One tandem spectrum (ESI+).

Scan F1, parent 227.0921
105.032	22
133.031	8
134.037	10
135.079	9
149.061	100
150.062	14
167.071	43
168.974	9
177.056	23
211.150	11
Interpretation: C11H15O5+; most likely C11H14O5 as [M+H]+. No structure assigned. Elutes at 0.7 min.
Peak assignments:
  177.056 C10H9O3+ loss of CH6O2
  167.071 C9H11O3+ loss of C2H4O2
  149.061 C9H9O2+ loss of C2H6O3
Possible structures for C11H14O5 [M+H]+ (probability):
  Genipin, COC(=O)C1=COC(O)C2C(CO)=CCC12, p=0.26
  COC(=O)C1=COC(O)C2C1CC1OC12C, p=0.07
  none of these, p=0.67

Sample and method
Source: Homo sapiens
Instrument: maXis
Material: stool
Treatment: antibiotic use within <1 week
Clinical group: born by C-section
Extract: 90% EtOH
Title: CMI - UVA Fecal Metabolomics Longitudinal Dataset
Tags: CMI, GNPS, Fecal, Metabolomics
MassIVE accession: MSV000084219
